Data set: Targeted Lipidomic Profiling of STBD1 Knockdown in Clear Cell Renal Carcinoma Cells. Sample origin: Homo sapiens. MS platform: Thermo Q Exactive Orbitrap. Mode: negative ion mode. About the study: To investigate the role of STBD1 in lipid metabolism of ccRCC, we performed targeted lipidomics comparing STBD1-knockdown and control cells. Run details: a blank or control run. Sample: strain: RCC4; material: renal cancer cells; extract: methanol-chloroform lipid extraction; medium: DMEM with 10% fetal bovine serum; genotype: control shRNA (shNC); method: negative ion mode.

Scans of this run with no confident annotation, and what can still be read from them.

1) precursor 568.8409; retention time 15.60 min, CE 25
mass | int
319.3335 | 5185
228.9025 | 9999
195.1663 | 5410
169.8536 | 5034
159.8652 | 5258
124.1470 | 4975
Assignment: Likely inorganic or metal-containing ion. This scan alone may not settle the call.

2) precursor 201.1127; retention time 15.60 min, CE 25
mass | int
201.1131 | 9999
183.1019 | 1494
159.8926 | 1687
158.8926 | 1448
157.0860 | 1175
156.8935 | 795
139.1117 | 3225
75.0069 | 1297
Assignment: Tentative composition C10H17O4-. This scan alone may not settle the call. The spectrum may be mixed.

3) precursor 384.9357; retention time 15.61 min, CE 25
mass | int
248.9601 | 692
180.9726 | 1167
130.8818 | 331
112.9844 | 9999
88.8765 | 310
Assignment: Probably not a sample metabolite as such: salt cluster ion, C6O6F9Na2-.

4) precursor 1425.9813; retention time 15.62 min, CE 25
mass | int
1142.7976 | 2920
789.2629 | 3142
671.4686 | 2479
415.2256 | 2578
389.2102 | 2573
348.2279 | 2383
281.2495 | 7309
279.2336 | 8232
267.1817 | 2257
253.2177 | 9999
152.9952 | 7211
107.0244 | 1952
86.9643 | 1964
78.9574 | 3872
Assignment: Tentative composition C79H143O17P2-. Likely class: Glycerophospholipids.
Peaks:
- 415.2256: C21H36O6P-
- 389.2102: C19H34O6P-
- 279.2336: C18H31O2-
- 267.1817: C12H27O6-
- 253.2177: C16H29O2-
- 152.9952: C3H6O5P-

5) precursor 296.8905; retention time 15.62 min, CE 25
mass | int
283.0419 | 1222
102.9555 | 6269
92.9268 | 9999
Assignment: Probably not a sample metabolite as such: salt cluster ion, C3H3O6Cl2Na4-. This scan alone may not settle the call.

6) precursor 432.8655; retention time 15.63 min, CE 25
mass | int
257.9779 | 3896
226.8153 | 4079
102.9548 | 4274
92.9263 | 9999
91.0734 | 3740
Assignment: Likely inorganic or metal-containing ion.

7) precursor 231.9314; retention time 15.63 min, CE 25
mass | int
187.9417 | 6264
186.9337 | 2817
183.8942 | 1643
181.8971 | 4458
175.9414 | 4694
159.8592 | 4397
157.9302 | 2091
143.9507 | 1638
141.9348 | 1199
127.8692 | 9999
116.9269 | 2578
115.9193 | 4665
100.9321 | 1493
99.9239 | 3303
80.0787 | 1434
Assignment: Likely inorganic or metal-containing ion.

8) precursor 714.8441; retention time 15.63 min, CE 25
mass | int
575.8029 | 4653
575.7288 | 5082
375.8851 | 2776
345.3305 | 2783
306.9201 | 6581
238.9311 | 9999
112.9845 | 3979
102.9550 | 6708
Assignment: Probably not a sample metabolite as such: salt cluster ion, C10H10O20ClNa10-.

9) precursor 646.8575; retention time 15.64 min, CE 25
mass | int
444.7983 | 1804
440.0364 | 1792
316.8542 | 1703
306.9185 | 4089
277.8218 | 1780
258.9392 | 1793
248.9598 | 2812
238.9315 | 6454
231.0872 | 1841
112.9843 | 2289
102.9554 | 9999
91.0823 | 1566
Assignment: Likely inorganic or metal-containing ion.

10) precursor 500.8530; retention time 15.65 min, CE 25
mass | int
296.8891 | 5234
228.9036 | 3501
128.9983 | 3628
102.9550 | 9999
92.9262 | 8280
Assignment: Likely inorganic or metal-containing ion.

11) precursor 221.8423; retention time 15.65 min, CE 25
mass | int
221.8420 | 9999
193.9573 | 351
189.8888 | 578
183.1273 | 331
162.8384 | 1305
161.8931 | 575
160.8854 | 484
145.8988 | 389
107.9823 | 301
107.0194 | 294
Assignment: Likely inorganic or metal-containing ion.

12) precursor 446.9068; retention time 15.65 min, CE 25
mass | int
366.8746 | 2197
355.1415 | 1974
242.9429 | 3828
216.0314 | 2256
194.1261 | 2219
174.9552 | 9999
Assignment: Likely inorganic or metal-containing ion.

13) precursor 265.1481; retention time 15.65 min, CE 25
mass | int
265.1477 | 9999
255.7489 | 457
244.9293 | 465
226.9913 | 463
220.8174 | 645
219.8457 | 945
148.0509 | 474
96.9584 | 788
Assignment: Likely inorganic or metal-containing ion. This scan alone may not settle the call.

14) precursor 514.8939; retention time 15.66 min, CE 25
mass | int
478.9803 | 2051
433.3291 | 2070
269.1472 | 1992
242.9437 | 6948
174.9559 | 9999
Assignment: Likely inorganic or metal-containing ion.

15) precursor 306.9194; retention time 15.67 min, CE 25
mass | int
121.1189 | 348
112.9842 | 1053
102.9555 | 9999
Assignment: Likely inorganic or metal-containing ion.

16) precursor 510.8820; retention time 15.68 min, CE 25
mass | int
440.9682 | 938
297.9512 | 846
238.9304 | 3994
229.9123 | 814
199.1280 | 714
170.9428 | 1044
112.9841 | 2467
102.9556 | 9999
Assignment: Likely inorganic or metal-containing ion.
